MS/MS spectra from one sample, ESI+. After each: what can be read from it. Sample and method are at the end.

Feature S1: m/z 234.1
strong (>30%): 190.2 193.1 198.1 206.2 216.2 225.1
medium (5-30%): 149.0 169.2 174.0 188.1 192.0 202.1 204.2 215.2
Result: Best ion formula, uncertain: C8H12NO7+. This ion alone may not settle the call. Retention time: 10.4 min. Energy setting: 35.

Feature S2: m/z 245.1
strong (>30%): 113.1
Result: Ion formula C9H13N2O6+; adduct and structure open. A better scan would help confirm this. Retention time: 11.7 min. Energy setting: 35.

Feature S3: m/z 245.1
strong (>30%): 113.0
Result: Ion formula C9H13N2O6+; adduct and structure open. A better scan would help confirm this. Retention time: 11.7 min. Energy setting: 35.

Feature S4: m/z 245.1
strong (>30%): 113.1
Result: Ion formula C9H13N2O6+; adduct and structure open. A better scan would help confirm this. Retention time: 11.7 min. Energy setting: 35.

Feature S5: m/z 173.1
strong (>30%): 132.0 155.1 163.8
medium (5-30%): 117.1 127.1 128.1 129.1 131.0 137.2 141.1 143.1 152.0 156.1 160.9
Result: Best ion formula, uncertain: C8H17N2O2+. This ion alone may not settle the call. Retention time: 12.0 min. Energy setting: 35.

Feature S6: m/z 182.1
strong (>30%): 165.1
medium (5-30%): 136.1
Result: Ion formula C9H12NO3+; adduct and structure open. A better scan would help confirm this. Retention time: 12.0 min. Energy setting: 35.

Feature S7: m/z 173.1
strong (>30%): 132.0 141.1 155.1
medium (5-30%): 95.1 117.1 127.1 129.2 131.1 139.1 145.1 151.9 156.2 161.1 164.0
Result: Best ion formula, uncertain: C8H17N2O2+. This ion alone may not settle the call. Retention time: 12.4 min. Energy setting: 35.

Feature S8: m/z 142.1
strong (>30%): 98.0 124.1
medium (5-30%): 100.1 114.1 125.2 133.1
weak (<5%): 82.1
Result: Best ion formula, uncertain: C6H12N3O+. A better scan would help confirm this. Retention time: 12.7 min. Energy setting: 35.

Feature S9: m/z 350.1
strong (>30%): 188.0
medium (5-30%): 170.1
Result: Best ion formula, uncertain: C13H20NO8S+. A better scan would help confirm this. Retention time: 13.3 min. Energy setting: 35.

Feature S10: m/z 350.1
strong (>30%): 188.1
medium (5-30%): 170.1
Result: Ion C13H20NO8S+, likely [M+H]+ of C13H19NO8S; structure open. A better scan would help confirm this. Retention time: 13.3 min. Energy setting: 35.

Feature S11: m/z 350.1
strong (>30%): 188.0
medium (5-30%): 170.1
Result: Ion C13H20NO8S+, likely [M+H]+ of C13H19NO8S; structure open. A better scan would help confirm this. Retention time: 13.3 min. Energy setting: 35.

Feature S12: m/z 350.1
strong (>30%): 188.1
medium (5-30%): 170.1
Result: Ion C13H20NO8S+, likely [M+H]+ of C13H19NO8S; structure open. A better scan would help confirm this. Retention time: 13.4 min. Energy setting: 35.

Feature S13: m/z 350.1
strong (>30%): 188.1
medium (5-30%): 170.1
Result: Best ion formula, uncertain: C13H20NO8S+. A better scan would help confirm this. Retention time: 13.4 min. Energy setting: 35.

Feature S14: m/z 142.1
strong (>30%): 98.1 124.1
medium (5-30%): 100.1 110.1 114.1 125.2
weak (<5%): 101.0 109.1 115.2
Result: Best ion formula, uncertain: C6H12N3O+. A better scan would help confirm this. Retention time: 13.4 min. Energy setting: 35.

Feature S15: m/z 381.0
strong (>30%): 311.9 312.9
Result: Likely inorganic or metal-containing ion. Retention time: 13.5 min. Energy setting: 35.

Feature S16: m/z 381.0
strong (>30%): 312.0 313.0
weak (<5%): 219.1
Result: Likely inorganic or metal-containing ion. A better scan would help confirm this. Retention time: 13.9 min. Energy setting: 35.

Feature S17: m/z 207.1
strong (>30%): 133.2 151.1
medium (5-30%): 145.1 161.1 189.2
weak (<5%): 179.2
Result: Best ion formula, uncertain: C11H15N2O2+. This ion alone may not settle the call. Retention time: 14.1 min. Energy setting: 35.

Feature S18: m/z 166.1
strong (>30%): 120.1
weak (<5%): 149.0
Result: Best ion formula, uncertain: C9H12NO2+. A better scan would help confirm this. Retention time: 14.1 min. Energy setting: 35.

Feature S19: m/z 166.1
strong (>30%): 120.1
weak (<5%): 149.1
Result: Ion formula C9H12NO2+; adduct and structure open. A better scan would help confirm this. Retention time: 14.1 min. Energy setting: 35.

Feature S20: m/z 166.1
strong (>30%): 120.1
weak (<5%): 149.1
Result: Best ion formula, uncertain: C9H12NO2+. A better scan would help confirm this. Retention time: 14.2 min. Energy setting: 35.

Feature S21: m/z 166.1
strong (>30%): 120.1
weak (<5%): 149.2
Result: Best ion formula, uncertain: C9H12NO2+. A better scan would help confirm this. Retention time: 14.2 min. Energy setting: 35.

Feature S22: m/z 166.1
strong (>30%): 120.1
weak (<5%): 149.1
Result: Best ion formula, uncertain: C9H12NO2+. A better scan would help confirm this. Retention time: 14.2 min. Energy setting: 35.

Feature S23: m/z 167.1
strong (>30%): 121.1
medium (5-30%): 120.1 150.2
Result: Best ion formula, uncertain: C9H12NO2+. The selected precursor is its M+1 isotope peak. Retention time: 14.2 min. Energy setting: 35.

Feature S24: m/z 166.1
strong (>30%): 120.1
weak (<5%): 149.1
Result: Best ion formula, uncertain: C9H12NO2+. A better scan would help confirm this. Retention time: 14.3 min. Energy setting: 35.

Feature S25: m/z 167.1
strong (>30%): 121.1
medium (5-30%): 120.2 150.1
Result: Best ion formula, uncertain: C9H12NO2+. The selected precursor is its M+1 isotope peak. Retention time: 14.3 min. Energy setting: 35.

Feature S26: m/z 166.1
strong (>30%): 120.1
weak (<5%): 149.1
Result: Best ion formula, uncertain: C9H12NO2+. A better scan would help confirm this. Retention time: 14.3 min. Energy setting: 35.

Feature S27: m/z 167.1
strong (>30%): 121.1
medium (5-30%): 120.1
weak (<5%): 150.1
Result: Best ion formula, uncertain: C9H12NO2+. The selected precursor is its M+1 isotope peak. Retention time: 14.3 min. Energy setting: 35.

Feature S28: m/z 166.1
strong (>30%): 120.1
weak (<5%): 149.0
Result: Best ion formula, uncertain: C9H12NO2+. A better scan would help confirm this. Retention time: 14.3 min. Energy setting: 35.

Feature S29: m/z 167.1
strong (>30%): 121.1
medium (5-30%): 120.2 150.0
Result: Best ion formula, uncertain: C9H12NO2+. The selected precursor is its M+1 isotope peak. Retention time: 14.3 min. Energy setting: 35.

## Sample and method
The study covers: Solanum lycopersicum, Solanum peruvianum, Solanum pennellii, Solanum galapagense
MS platform: LTQ-FT (Thermo Fisher Scientific)
This injection: tissue: fruit; organism: Solanum peruvianum; cultivar: LA0372
Study: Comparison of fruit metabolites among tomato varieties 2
